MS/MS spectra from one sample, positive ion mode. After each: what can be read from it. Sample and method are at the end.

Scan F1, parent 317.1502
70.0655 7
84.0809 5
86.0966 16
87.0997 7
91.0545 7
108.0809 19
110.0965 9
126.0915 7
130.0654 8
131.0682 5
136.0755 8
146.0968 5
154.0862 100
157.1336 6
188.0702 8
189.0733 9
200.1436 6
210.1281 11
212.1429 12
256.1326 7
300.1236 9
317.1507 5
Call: Ranked ion formulas (unconfirmed): C17H21N2O4+ 0.87. The first would be C17H20N2O4 as [M+H]+. Assuming C17H21N2O4+: assigned ions: 300.1236 C17H18NO4+, 256.1326 C16H18NO2+, 212.1429 C15H18N+, 210.1281 C15H16N+, 200.1436 C14H18N+, 188.0702 C11H10NO2+, 154.0862 C8H12NO2+, 146.0968 C10H12N+, 136.0755 C8H10NO+, 130.0654 C9H8N+, 126.0915 C7H12NO+, 110.0965 C7H12N+, 108.0809 C7H10N+, 91.0545 C7H7+, 86.0966 C5H12N+, 84.0809 C5H10N+, 70.0655 C4H8N+. It comes off at 2.8 min.

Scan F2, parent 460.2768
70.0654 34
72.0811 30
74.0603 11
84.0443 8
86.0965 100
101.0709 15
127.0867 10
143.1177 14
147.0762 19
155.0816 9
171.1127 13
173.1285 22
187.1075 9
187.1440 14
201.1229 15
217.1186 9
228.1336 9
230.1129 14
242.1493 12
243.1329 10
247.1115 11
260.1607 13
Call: Likely formula C20H37N5O7 ([M+H]+, ion C20H38N5O7+). Estimated probability 0.77. It comes off at 2.3 min.
Fragment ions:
  70.0654 = C4H8N+
  72.0811 = C4H10N+
  74.0603 = C3H8NO+
  84.0443 = C4H6NO+
  86.0965 = C5H12N+
  101.0709 = C4H9N2O+
  127.0867 = C6H11N2O+
  143.1177 = C7H15N2O+
  147.0762 = C5H11N2O3+
  155.0816 = C7H11N2O2+
  171.1127 = C8H15N2O2+
  173.1285 = C8H17N2O2+
  187.1075 = C8H15N2O3+
  187.1440 = C9H19N2O2+
  201.1229 = C9H17N2O3+
  217.1186 = C9H17N2O4+
  228.1336 = C10H18N3O3+
  230.1129 = C9H16N3O4+
  242.1493 = C11H20N3O3+
  243.1329 = C9H17N5O3+•
  260.1607 = C11H22N3O4+

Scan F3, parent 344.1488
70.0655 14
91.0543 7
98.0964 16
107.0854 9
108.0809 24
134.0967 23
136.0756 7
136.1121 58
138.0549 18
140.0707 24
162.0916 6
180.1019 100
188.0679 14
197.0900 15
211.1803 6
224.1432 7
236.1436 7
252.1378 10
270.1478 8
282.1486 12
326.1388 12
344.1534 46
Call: Ion formula probably C19H22NO5+. A better scan would help confirm this. Estimated probability 0.82. It comes off at 2.5 min.
Fragment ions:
  70.0655 = C4H8N+
  91.0543 = C7H7+
  98.0964 = C6H12N+
  107.0854 = C8H11+
  108.0809 = C7H10N+
  134.0967 = C9H12N+
  136.0756 = C8H10NO+
  136.1121 = C9H14N+
  138.0549 = C7H8NO2+
  140.0707 = C7H10NO2+
  162.0916 = C10H12NO+
  180.1019 = C10H14NO2+
  224.1432 = C16H18N+
  236.1436 = C17H18N+
  252.1378 = C17H18NO+
  282.1486 = C18H20NO2+
  326.1388 = C19H20NO4+

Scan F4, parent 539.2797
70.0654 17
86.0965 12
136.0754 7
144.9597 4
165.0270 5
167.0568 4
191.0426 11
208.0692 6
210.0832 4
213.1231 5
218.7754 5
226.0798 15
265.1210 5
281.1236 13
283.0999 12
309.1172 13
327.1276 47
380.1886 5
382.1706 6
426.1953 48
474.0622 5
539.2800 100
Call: [M+Na]+ of C22H40N6O8; a weak lead is CC(C)CC(NC(=O)C(NC(=O)C(NC(=O)C(CC(N)=O)NC(=O)C(C)N)C(C)O)C(C)C)C(=O)O or something close to it. Class: Carboxylic acids and derivatives. This ion alone may not settle the call. Estimated probability 0.51. It comes off at 2.4 min.
Fragment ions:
  70.0654 = C4H8N+
  86.0965 = C5H12N+
  136.0754 = C8H10NO+
  165.0270 = C5H6N2NaO3+
  167.0568 = C6H7N4O2+
  191.0426 = C7H8N2NaO3+
  208.0692 = C7H11N3NaO3+
  213.1231 = C10H17N2O3+
  226.0798 = C7H13N3NaO4+
  265.1210 = C16H15N3O+•
  283.0999 = C6H15N6O7+
  309.1172 = C11H18N4NaO5+
  327.1276 = C11H20N4NaO6+
  382.1706 = C14H25N5NaO6+
  426.1953 = C16H29N5NaO7+
  539.2800 = C22H40N6NaO8+ (precursor)

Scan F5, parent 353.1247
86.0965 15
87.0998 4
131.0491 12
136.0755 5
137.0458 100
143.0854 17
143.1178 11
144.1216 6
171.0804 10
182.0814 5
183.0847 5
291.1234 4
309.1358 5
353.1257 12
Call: Ion formula probably C18H17N4O4+. Estimated probability 0.60. It comes off at 2.2 min.
Chance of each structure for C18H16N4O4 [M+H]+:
  O=C(O)c1ccc(NN=C2NC(=O)C(Cc3ccccc3)C(=O)N2)cc1 (32%)
  CC(Oc1ccc2ccccc2c1)C(=O)NNC(=O)c1ccc(=O)[nH]n1 (7%)
  something else (61%)
Fragment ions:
  131.0491 = C9H7O+
  136.0755 = C8H10NO+
  137.0458 = C5H5N4O+
  143.0854 = C11H11+
  171.0804 = C12H11O+
  182.0814 = C9H12NO3+
  291.1234 = C17H15N4O+
  353.1257 = C18H17N4O4+ (precursor)

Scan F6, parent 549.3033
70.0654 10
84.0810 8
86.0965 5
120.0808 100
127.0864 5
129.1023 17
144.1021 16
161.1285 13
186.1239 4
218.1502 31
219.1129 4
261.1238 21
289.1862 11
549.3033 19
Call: Ion formula probably C26H41N6O7+. Estimated probability 0.55. It comes off at 2.6 min.
Fragment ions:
  70.0654 = C4H8N+
  84.0810 = C5H10N+
  86.0965 = C5H12N+
  120.0808 = C8H10N+
  127.0864 = C6H11N2O+
  129.1023 = C6H13N2O+
  144.1021 = C7H14NO2+
  161.1285 = C7H17N2O2+
  186.1239 = C8H16N3O2+
  218.1502 = C9H20N3O3+
  219.1129 = C12H15N2O2+
  261.1238 = C14H17N2O3+
  289.1862 = C12H25N4O4+
  549.3033 = C26H41N6O7+ (precursor)

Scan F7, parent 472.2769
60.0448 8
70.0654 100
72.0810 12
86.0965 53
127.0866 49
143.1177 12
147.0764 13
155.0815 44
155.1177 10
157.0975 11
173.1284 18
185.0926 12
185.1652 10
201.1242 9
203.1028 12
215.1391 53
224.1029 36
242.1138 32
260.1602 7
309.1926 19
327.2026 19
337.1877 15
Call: Small ions: 173.1284 C8H17N2O2+, 157.0975 C7H13N2O2+, 155.1177 C8H15N2O+, 155.0815 C7H11N2O2+, 147.0764 C5H11N2O3+, 143.1177 C7H15N2O+, 127.0866 C6H11N2O+, 86.0965 C5H12N+, 72.0810 C4H10N+, 70.0654 C4H8N+, 60.0448 C2H6NO+. Often a marker: 86.0965 (leucine or isoleucine immonium), 70.0654 (proline immonium); isomers are possible. Ranked ion formulas (unconfirmed): C21H38N5O7+ 0.22. It comes off at 2.5 min.

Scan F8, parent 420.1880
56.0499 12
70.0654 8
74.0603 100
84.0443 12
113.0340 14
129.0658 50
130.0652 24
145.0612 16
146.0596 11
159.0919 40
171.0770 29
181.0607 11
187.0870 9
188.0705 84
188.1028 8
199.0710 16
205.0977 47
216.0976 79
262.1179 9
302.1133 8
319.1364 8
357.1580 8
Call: [M+H]+ of C19H25N5O6; probably CC(O)C(N)C(=O)NC(CC(N)=O)C(=O)NC(Cc1c[nH]c2ccccc12)C(=O)O or a near isomer. Class: Polypeptides. Estimated probability 0.80. It comes off at 2.1 min.
Chance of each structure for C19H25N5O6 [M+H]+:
  CC(O)C(N)C(=O)NC(CC(N)=O)C(=O)NC(Cc1c[nH]c2ccccc12)C(=O)O (80%)
  something else (20%)
Fragment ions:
  56.0499 = C3H6N+
  70.0654 = C4H8N+
  74.0603 = C3H8NO+
  84.0443 = C4H6NO+
  113.0340 = C4H5N2O2+
  129.0658 = C5H9N2O2+
  130.0652 = C9H8N+
  145.0612 = C5H9N2O3+
  146.0596 = C9H8NO+
  159.0919 = C10H11N2+
  171.0770 = C7H11N2O3+
  181.0607 = C8H9N2O3+
  187.0870 = C11H11N2O+
  188.0705 = C11H10NO2+
  188.1028 = C7H14N3O3+
  199.0710 = C8H11N2O4+
  205.0977 = C11H13N2O2+
  216.0976 = C8H14N3O4+
  262.1179 = C13H16N3O3+
  302.1133 = C15H16N3O4+

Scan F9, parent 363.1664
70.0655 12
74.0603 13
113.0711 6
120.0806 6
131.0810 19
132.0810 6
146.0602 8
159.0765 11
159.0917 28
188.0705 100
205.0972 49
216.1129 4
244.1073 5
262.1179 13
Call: [M+H]+ of C17H22N4O5; a weak lead is CC(O)C(N)C(=O)NCC(=O)NC(Cc1c[nH]c2ccccc12)C(=O)O or something close to it. Estimated probability 0.51. It comes off at 2.2 min.
Fragment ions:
  70.0655 = C4H8N+
  74.0603 = C3H8NO+
  113.0711 = C5H9N2O+
  120.0806 = C8H10N+
  131.0810 = C5H11N2O2+
  132.0810 = C9H10N+
  146.0602 = C9H8NO+
  159.0765 = C6H11N2O3+
  159.0917 = C10H11N2+
  188.0705 = C11H10NO2+
  205.0972 = C11H13N2O2+
  216.1129 = C12H14N3O+
  244.1073 = C13H14N3O2+
  262.1179 = C13H16N3O3+

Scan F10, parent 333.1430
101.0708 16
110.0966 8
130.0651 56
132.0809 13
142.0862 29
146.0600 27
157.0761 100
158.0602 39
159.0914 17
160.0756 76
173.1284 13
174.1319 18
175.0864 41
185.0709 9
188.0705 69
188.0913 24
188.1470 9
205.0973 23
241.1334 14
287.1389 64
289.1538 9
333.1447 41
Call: Likely formula C17H20N2O5 ([M+H]+, ion C17H21N2O5+). Estimated probability 0.75. It comes off at 2.1 min.
Chance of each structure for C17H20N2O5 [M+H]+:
  CC(C)CC1(C(=O)O)NC(C(=O)O)CC12C(=O)Nc1ccccc12 (in silico) (12%)
  something else (88%)
Fragment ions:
  101.0708 = C4H9N2O+
  110.0966 = C7H12N+
  130.0651 = C9H8N+
  132.0809 = C9H10N+
  142.0862 = C7H12NO2+
  146.0600 = C9H8NO+
  157.0761 = C10H9N2+
  158.0602 = C10H8NO+
  159.0914 = C10H11N2+
  160.0756 = C10H10NO+
  175.0864 = C10H11N2O+
  185.0709 = C11H9N2O+
  188.0705 = C11H10NO2+
  188.0913 = C8H14NO4+
  205.0973 = C11H13N2O2+
  241.1334 = C15H17N2O+
  287.1389 = C16H19N2O3+
  289.1538 = C16H21N2O3+
  333.1447 = C17H21N2O5+ (precursor)

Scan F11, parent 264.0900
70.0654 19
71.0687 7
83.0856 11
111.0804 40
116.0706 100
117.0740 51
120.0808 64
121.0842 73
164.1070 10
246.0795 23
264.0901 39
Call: Neutral losses: H2O to 246.0795. Small ions: 120.0808 C8H10N+, 116.0706 C5H10NO2+, 111.0804 C7H11O+, 83.0856 C6H11+, 70.0654 C4H8N+. Often a marker: 120.0808 (phenylalanine immonium), 70.0654 (proline immonium); isomers are possible. It comes off at 2.4 min.

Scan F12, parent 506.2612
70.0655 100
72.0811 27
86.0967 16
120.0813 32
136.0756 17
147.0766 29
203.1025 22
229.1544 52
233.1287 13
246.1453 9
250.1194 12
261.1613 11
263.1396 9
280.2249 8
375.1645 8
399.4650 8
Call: Small ions: 147.0766 C5H11N2O3+, 136.0756 C8H10NO+, 120.0813 C8H10N+, 86.0967 C5H12N+, 72.0811 C4H10N+, 70.0655 C4H8N+. Often a marker: 136.0756 (tyrosine immonium), 120.0813 (phenylalanine immonium), 86.0967 (leucine or isoleucine immonium); isomers are possible. Ranked ion formulas (unconfirmed): C24H36N5O7+ 0.11. It comes off at 2.8 min.

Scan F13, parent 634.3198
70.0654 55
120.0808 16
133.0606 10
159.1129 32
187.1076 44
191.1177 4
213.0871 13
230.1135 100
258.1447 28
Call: Small ions: 159.1129 C7H15N2O2+, 120.0808 C8H10N+, 70.0654 C4H8N+. Often a marker: 120.0808 (phenylalanine immonium), 70.0654 (proline immonium); isomers are possible. It comes off at 2.7 min.

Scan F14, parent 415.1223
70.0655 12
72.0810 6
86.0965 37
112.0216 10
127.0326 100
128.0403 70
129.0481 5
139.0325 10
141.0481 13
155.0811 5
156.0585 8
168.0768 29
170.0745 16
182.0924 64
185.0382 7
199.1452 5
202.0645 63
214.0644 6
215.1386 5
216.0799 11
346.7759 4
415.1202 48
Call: Small ions: 168.0768 C7H10N3O2+, 86.0965 C5H12N+, 72.0810 C4H10N+, 70.0655 C4H8N+. Often a marker: 86.0965 (leucine or isoleucine immonium); isomers are possible. Ranked ion formulas (unconfirmed): C23H19N4O2S+ 0.38. It comes off at 2.8 min.

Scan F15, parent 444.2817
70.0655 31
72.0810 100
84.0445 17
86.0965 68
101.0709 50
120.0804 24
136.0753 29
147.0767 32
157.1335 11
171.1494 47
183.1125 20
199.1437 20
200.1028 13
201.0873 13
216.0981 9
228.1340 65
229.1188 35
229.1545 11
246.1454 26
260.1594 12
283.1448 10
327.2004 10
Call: Ion formula probably C20H38N5O6+. This ion alone may not settle the call. Estimated probability 0.57. It comes off at 2.1 min.
Fragment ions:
  70.0655 = C4H8N+
  72.0810 = C4H10N+
  84.0445 = C4H6NO+
  86.0965 = C5H12N+
  101.0709 = C4H9N2O+
  120.0804 = C8H10N+
  136.0753 = C8H10NO+
  147.0767 = C5H11N2O3+
  157.1335 = C8H17N2O+
  171.1494 = C9H19N2O+
  183.1125 = C9H15N2O2+
  199.1437 = C10H19N2O2+
  200.1028 = C8H14N3O3+
  201.0873 = C8H13N2O4+
  216.0981 = C8H14N3O4+
  228.1340 = C10H18N3O3+
  229.1188 = C10H17N2O4+
  229.1545 = C11H21N2O3+
  246.1454 = C10H20N3O4+
  283.1448 = C17H19N2O2+

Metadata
Source given for the study: environmental samples
Instrument: Q Exactive
Method: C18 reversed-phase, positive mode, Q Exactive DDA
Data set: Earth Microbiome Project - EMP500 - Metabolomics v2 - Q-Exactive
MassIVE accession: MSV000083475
